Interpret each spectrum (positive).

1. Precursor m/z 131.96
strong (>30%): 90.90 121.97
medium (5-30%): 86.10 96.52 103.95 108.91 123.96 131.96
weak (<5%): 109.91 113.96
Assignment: Reads as inorganic or metal-containing ion. This scan alone may not settle the call. (p = 0.62). RT 6.6 min.

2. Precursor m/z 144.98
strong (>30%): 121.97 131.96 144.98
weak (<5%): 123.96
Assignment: Ion formula probably C5H2N2NaS+. The call may need more than this one scan. RT 6.6 min.

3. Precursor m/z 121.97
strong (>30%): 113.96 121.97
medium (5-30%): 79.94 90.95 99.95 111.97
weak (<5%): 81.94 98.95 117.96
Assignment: Reads as inorganic or metal-containing ion. This scan alone may not settle the call. (p = 0.54). RT 6.9 min.

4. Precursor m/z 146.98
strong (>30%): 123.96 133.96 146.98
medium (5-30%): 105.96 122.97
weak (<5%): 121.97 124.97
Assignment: Reads as inorganic or metal-containing ion. This scan alone may not settle the call. (p = 0.67). RT 7.0 min.

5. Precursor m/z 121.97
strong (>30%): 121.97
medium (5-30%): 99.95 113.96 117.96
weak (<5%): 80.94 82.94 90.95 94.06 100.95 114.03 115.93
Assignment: Reads as inorganic or metal-containing ion. This scan alone may not settle the call. (p = 0.64). RT 7.0 min.

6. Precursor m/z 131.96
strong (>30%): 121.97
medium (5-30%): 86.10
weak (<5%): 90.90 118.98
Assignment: Reads as inorganic or metal-containing ion. This scan alone may not settle the call. (p = 0.61). RT 7.2 min.

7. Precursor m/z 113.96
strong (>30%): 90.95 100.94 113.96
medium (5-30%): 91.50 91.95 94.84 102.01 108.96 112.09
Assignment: Probably not a sample metabolite as such: iron adduct ion, FeC2H4NO+. This scan alone may not settle the call. (p = 0.85). RT 7.3 min.

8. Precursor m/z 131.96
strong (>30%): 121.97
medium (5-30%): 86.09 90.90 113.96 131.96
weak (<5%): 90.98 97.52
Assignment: Reads as inorganic or metal-containing ion. This scan alone may not settle the call. (p = 0.57). RT 7.4 min.

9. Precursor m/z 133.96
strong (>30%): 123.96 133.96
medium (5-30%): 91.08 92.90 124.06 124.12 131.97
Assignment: Reads as inorganic or metal-containing ion. This scan alone may not settle the call. (p = 0.56). RT 7.4 min.

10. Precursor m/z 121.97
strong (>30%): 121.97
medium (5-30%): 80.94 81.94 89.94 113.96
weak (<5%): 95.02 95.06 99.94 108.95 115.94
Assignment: Reads as inorganic or metal-containing ion. This scan alone may not settle the call. (p = 0.58). RT 7.4 min.

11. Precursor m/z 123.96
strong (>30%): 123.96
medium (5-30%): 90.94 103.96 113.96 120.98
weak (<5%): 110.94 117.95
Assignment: Reads as inorganic or metal-containing ion. This scan alone may not settle the call. (p = 0.57). RT 7.7 min.

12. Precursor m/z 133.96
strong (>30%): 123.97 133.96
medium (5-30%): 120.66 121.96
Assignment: Reads as inorganic or metal-containing ion. This scan alone may not settle the call. (p = 0.52). RT 7.9 min.

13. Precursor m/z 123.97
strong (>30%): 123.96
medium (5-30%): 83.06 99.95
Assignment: Reads as inorganic or metal-containing ion. This scan alone may not settle the call. (p = 0.73). RT 8.2 min.

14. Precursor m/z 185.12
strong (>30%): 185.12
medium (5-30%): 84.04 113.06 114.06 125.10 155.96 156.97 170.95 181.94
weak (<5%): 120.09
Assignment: Ion formula probably C10H17O3+. May be an in-source fragment. RT 9.3 min.

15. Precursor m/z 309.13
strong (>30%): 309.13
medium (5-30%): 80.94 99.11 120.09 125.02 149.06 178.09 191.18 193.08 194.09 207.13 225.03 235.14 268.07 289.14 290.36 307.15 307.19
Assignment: Ion formula probably C14H22NaO6+. The call may need more than this one scan. RT 9.5 min.

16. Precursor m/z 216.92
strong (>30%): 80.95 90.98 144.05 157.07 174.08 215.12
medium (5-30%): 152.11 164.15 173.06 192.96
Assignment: Reads as inorganic or metal-containing ion. This scan alone may not settle the call. (p = 0.68). RT 9.6 min.

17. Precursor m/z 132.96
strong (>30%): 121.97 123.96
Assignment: Reads as inorganic or metal-containing ion. This scan alone may not settle the call. (p = 0.50). RT 10.2 min.

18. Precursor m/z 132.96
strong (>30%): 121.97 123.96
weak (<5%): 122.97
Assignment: Reads as inorganic or metal-containing ion. This scan alone may not settle the call. (p = 0.59). RT 10.4 min.

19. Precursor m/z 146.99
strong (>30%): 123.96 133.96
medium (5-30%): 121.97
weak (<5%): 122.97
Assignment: Reads as inorganic or metal-containing ion. This scan alone may not settle the call. (p = 0.73). RT 10.4 min.

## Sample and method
Acquired on: maXis
Study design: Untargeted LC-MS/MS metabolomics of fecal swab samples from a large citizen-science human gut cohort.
Run type: blank
Data set: AmericanGut3K dataset
Keywords: Fecal
Accession: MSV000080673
